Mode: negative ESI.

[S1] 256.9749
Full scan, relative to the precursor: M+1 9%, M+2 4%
177.0177 (100, C9H5O4-), 177.0536 (11), 256.9748 (12, C9H5O7S- (precursor))
Assignment: C9H5O7S-; most likely C9H6O7S as [M-H]-. No structure assigned. It comes off at 1.1 min. Collision energy 30.
Possible structures for C9H6O7S [M-H]- (probability): (7-hydroxy-2-oxochromen-6-yl) hydrogen sulfate, O=c1ccc2cc(OS(=O)(=O)O)c(O)cc2o1: 35%; (6-hydroxy-2-oxochromen-7-yl) hydrogen sulfate, O=c1ccc2cc(O)c(OS(=O)(=O)O)cc2o1 (in silico): 3%; other: 62%

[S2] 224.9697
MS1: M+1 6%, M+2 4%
59.0123 (3), 71.0122 (7, C3H3O2-), 87.0070 (3), 96.9584 (6, HO4S-), 115.0019 (11, C4H3O4-), 145.0125 (100, C5H5O5-), 224.9696 (30, C5H5O8S- (precursor))
Assignment: C5H5O8S-; most likely C5H6O8S as [M-H]-. No structure assigned. It comes off at 1.1 min. Collision energy 30.
Possible structures for C5H6O8S [M-H]- (probability): O=C1OC(CO)C(O)=C1OS(=O)(=O)O (in silico): 11%; O=C1OC(CO)C(OS(=O)(=O)O)=C1O (in silico): 6%; other: 83%

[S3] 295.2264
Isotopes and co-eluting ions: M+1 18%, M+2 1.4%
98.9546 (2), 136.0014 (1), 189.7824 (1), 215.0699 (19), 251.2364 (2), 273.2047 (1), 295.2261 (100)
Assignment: Tentative composition C18H31O3-. It comes off at 1.1 min. Collision energy 30.

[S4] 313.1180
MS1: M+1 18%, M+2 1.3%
122.0595 (7, C7H8NO-), 134.0597 (5, C8H8NO-), 148.0753 (6, C9H10NO-), 213.1021 (3), 226.1237 (5), 227.1180 (9, C14H15N2O-), 233.0444 (9), 236.0942 (4), 241.0971 (14, C14H13N2O2-), 241.1332 (3), 242.1037 (4), 251.1178 (12, C16H15N2O-), 253.0976 (4, C15H13N2O2-), 254.1047 (97), 269.1281 (28, C16H17N2O2-), 283.1078 (11, C16H15N2O3-), 298.0945 (5), 313.1180 (100, C17H17N2O4- (precursor))
Assignment: Tentative composition C17H17N2O4-. This scan alone may not settle the call. It comes off at 1.1 min. Collision energy 30.
Possible structures for C17H18N2O4 [M-H]- (probability): COc1ccc2[nH]c3c(c2c1)CCN1C(=O)CC(C(=O)O)C31C (in silico): 6%; C=CC1=C(C)C(=Cc2[nH]c(C=O)c(CCC(=O)O)c2C)NC1=O: 4%; CCC1=C(C)C(=O)n2c1cc1c(C)c(CC(=O)O)c(C)n1c2=O: 3%; other: 87%

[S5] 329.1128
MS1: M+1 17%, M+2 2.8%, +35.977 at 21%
83.0486 (12, C5H7O-), 120.0801 (14, C8H10N-), 122.0594 (28, C7H8NO-), 132.0444 (9, C8H6NO-), 134.0593 (17, C8H8NO-), 136.0395 (8, C7H6NO2-), 136.0750 (30, C8H10NO-), 148.0388 (10, C8H6NO2-), 148.0751 (100, C9H10NO-), 150.0545 (41, C8H8NO2-), 160.0391 (20, C9H6NO2-), 166.0492 (8, C8H8NO3-), 201.0658 (23, C11H9N2O2-), 229.0964 (21, C13H13N2O2-), 243.1128 (28, C14H15N2O2-), 267.1130 (11, C16H15N2O2-), 285.1238 (13, C16H17N2O3-), 329.1130 (62, C17H17N2O5- (precursor))
Assignment: Tentative composition C17H17N2O5-. It comes off at 1.1 min. Collision energy 30.

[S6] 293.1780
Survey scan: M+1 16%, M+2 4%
96.9584 (31, HO4S-), 193.1587 (2, C13H21O-), 293.1779 (100, C14H29O4S- (precursor))
Assignment: [M-H]- of C14H30O4S; a weak lead is Myristyl sulfate, CCCCCCCCCCCCCCOS(=O)(=O)O or something close to it. Class: Organic sulfuric acids and derivatives. It comes off at 1.1 min. Collision energy 30.
Possible structures for C14H30O4S [M-H]- (probability): Myristyl sulfate, CCCCCCCCCCCCCCOS(=O)(=O)O: 58%; sodium-tetradecyl-sulfate, CCCCC(CC)CCC(CC(C)C)OS(=O)(=O)O: 23%; other: 19%

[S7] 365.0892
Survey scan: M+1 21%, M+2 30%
127.0012 (13, C5H3O4-), 148.0751 (61, C9H10NO-), 150.0549 (16, C8H8NO2-), 193.2092 (16), 202.0128 (16), 254.1046 (24), 269.1305 (14), 313.1172 (100, C17H17N2O4-), 343.8756 (14)
Assignment: Tentative composition C17H18ClN2O5-. Another ion of the same compound would help confirm this. It comes off at 1.1 min. Collision energy 30.

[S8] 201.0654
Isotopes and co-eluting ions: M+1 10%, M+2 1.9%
78.0677 (1), 87.9388 (2), 158.0594 (30, C10H8NO-), 160.0387 (57, C9H6NO2-), 201.0658 (100, C11H9N2O2- (precursor))
Assignment: C11H9N2O2-; most likely C11H10N2O2 as [M-H]-. No structure assigned. It comes off at 1.1 min. Collision energy 30.

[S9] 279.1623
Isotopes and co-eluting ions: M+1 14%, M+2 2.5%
70.9941 (1), 91.9655 (1), 96.9584 (31, HO4S-), 102.0061 (1), 250.8652 (1), 279.1623 (100, C13H27O4S- (precursor))
Assignment: C13H27O4S-; most likely C13H28O4S as [M-H]-. No structure assigned. Class: Organic sulfuric acids and derivatives. It comes off at 1.1 min. Collision energy 30.
Possible structures for C13H28O4S [M-H]- (probability): tridecyl hydrogen sulfate, CCCCCCCCCCCCCOS(=O)(=O)O: 27%; 10-methyldodecyl hydrogen sulfate, CCC(C)CCCCCCCCCOS(=O)(=O)O: 7%; 7-methyldodecyl hydrogen sulfate, CCCCCC(C)CCCCCCOS(=O)(=O)O: 5%; 11-methyldodecyl hydrogen sulfate, CC(C)CCCCCCCCCCOS(=O)(=O)O: 5%; 4-methyldodecyl hydrogen sulfate, CCCCCCCCC(C)CCCOS(=O)(=O)O: 5%; other: 51%

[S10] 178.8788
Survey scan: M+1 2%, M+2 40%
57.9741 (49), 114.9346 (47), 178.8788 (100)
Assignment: Reads as inorganic or metal-containing ion. This scan alone may not settle the call. It comes off at 1.1 min. Collision energy 30.

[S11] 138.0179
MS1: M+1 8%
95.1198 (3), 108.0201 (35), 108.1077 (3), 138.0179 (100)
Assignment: Tentative composition C6H4NO3-. It comes off at 1.1 min. Collision energy 30.

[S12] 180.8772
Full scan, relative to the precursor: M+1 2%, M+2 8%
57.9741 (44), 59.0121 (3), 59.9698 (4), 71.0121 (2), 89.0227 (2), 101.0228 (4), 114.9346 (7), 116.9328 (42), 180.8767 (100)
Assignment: Reads as inorganic or metal-containing ion. It comes off at 1.1 min. Collision energy 30.

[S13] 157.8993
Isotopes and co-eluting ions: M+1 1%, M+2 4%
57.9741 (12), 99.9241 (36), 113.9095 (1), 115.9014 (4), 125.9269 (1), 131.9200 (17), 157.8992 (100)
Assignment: Reads as inorganic or metal-containing ion. It comes off at 1.1 min. Collision energy 30.

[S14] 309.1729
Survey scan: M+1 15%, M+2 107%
61.9119 (2), 96.9584 (20, HO4S-), 99.0075 (3, C4H3O3-), 116.0961 (3), 152.0825 (4), 209.1541 (10, C13H21O2-), 229.0505 (3), 309.1726 (100, C14H29O5S- (precursor))
Assignment: Tentative composition C14H29O5S-. This scan alone may not settle the call. It comes off at 1.1 min. Collision energy 30.

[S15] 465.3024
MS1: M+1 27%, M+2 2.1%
96.9584 (53, HO4S-), 111.0308 (1), 201.8198 (1), 465.3021 (100, C27H45O4S- (precursor))
Assignment: [M-H]- of C27H46O4S; a weak lead is cholesterol sulfate, CC(C)CCCC(C)C1CCC2C3CC=C4CC(OS(=O)(=O)O)CCC4(C)C3CCC12C or something close to it. Class: Steroids and steroid derivatives. It comes off at 1.2 min. Collision energy 30.
Possible structures for C27H46O4S [M-H]- (probability): cholesterol sulfate, CC(C)CCCC(C)C1CCC2C3CC=C4CC(OS(=O)(=O)O)CCC4(C)C3CCC12C: 41%; CC(CCC(C)(C)C)C1CCC2C3CC=C4CC(OS(=O)(=O)O)CCC4(C)C3CCC12C: 10%; CC(C)CCCC(C)C1CCC2C3CC=C4CCCC(OS(=O)(=O)O)C4(C)C3CCC12C: 10%; CC(C)CCCC(C)C1CC2C3CC=C4CC(OS(=O)(=O)O)CCC4(C)C3CCC2(C)C1: 9%; CCCCCCCCC1CCC2C3CC=C4CC(OS(=O)(=O)O)CCC4(C)C3CCC12C: 4%; other: 26%

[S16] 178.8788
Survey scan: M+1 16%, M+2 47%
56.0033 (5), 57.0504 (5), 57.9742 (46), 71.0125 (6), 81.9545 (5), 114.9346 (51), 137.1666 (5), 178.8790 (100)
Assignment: Reads as inorganic or metal-containing ion. It comes off at 1.2 min. Collision energy 30.

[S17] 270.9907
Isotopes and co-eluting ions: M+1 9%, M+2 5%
191.0334 (100, C10H7O4-), 270.9906 (27, C10H7O7S- (precursor))
Assignment: Composition C10H7O7S-; not identified further. This scan alone may not settle the call. It comes off at 1.2 min. Collision energy 30.

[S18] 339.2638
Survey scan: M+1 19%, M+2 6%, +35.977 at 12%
196.1688 (5, C12H22NO-), 214.1797 (100, C12H24NO2-), 240.1591 (36, C13H22NO3-), 339.2638 (35, C19H35N2O3- (precursor))
Assignment: [M-H]- of C19H36N2O3; probably CUDA (internal standard), O=C(O)CCCCCCCCCCCNC(=O)NC1CCCCC1 or a near isomer. It comes off at 1.2 min. Collision energy 30.
Possible structures for C19H36N2O3 [M-H]- (probability): CUDA (internal standard), O=C(O)CCCCCCCCCCCNC(=O)NC1CCCCC1: 75%; other: 25%

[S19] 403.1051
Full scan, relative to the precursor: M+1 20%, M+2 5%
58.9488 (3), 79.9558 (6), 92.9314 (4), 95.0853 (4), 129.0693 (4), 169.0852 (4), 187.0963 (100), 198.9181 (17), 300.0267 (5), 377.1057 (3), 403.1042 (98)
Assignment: Ranked ion formulas (unconfirmed): C17H25O7P2- (score 0.50, explains 73%); C17H23O9S- (score 0.24, explains 67%). If right, neutral C17H26O7P2, [M-H]-. Under C17H25O7P2-: peaks explained: 198.9181 C2HO7P2-, 187.0963 C9H15O4-, 95.0853 C7H11-. It comes off at 1.3 min. Collision energy 30.

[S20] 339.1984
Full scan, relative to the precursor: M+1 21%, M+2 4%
84.7973 (1), 183.0105 (5, C8H7O3S-), 339.1982 (100, C19H31O3S- (precursor))
Assignment: C19H31O3S-; most likely C19H32O3S as [M-H]-. No structure assigned. This scan alone may not settle the call. It comes off at 1.3 min. Collision energy 30.
Possible structures for C19H32O3S [M-H]- (probability): 4-tridecylbenzenesulfonic acid, CCCCCCCCCCCCCc1ccc(S(=O)(=O)O)cc1: 34%; 4-tridecan-3-ylbenzenesulfonic acid, CCCCCCCCCCC(CC)c1ccc(S(=O)(=O)O)cc1: 3%; other: 63%

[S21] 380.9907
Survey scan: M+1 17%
151.0021 (15), 178.9970 (12), 301.0340 (100, C15H9O7-), 301.0625 (3), 380.9891 (14, C15H9O10S- (precursor))
Assignment: [M-H]- of C15H10O10S; a weak lead is quercetin 3'-sulfate, O=c1c(O)c(-c2ccc(O)c(OS(=O)(=O)O)c2)oc2cc(O)cc(O)c12 or something close to it. Class: Flavonoids. It comes off at 1.3 min. Collision energy 30.
Possible structures for C15H10O10S [M-H]- (probability): Quercetin 3-O-sulfate, O=c1c(OS(=O)(=O)O)c(-c2ccc(O)c(O)c2)oc2cc(O)cc(O)c12: 30%; quercetin 3'-sulfate, O=c1c(O)c(-c2ccc(O)c(OS(=O)(=O)O)c2)oc2cc(O)cc(O)c12: 19%; O=c1c(O)c(-c2ccc(OS(=O)(=O)O)c(O)c2)oc2cc(O)cc(O)c12: 11%; other: 40%

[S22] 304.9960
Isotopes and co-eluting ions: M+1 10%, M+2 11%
96.9585 (10, HO4S-), 181.0488 (6, C9H9O4-), 225.0390 (100, C10H9O6-), 304.9961 (22, C10H9O9S- (precursor))
Assignment: C10H9O9S-; most likely C10H10O9S as [M-H]-. No structure assigned. It comes off at 1.3 min. Collision energy 30.

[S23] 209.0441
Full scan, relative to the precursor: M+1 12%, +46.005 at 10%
121.0640 (6, C8H9O-), 137.0591 (50, C8H9O2-), 165.0540 (79, C9H9O3-), 165.0903 (4), 199.2478 (11), 209.0440 (100, C10H9O5- (precursor))
Assignment: C10H9O5-; most likely C10H10O5 as [M-H]-. No structure assigned. It comes off at 1.3 min. Collision energy 30.

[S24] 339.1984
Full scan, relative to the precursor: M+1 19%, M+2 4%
130.0854 (1), 183.0111 (2, C8H7O3S-), 184.0189 (1), 198.0336 (1), 259.0605 (1), 339.1983 (100, C19H31O3S- (precursor))
Assignment: C19H31O3S-; most likely C19H32O3S as [M-H]-. No structure assigned. It comes off at 1.3 min. Collision energy 30.
Possible structures for C19H32O3S [M-H]- (probability): 4-tridecylbenzenesulfonic acid, CCCCCCCCCCCCCc1ccc(S(=O)(=O)O)cc1: 42%; 4-tridecan-3-ylbenzenesulfonic acid, CCCCCCCCCCC(CC)c1ccc(S(=O)(=O)O)cc1: 3%; other: 55%

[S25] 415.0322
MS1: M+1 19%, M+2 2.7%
135.0434 (21, C8H7O2-), 161.0227 (58, C9H5O3-), 179.0334 (5, C9H7O4-), 335.0757 (100, C16H15O8-), 415.0323 (40, C16H15O11S- (precursor))
Assignment: Tentative composition C16H15O11S-. It comes off at 1.4 min. Collision energy 30.
Possible structures for C16H16O11S [M-H]- (probability): O=C(C=Cc1ccc(O)c(O)c1)OC1CC(C(=O)O)=CC(O)C1OS(=O)(=O)O: 27%; other: 73%

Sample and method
Sample origin: Homo sapiens
Acquired on: Thermo Q Exactive Plus Orbitrap
Method: HILIC, negative mode
Material: jejunum lumen supernatant
Time: time point 8
Sample: factor: Time point 8
Data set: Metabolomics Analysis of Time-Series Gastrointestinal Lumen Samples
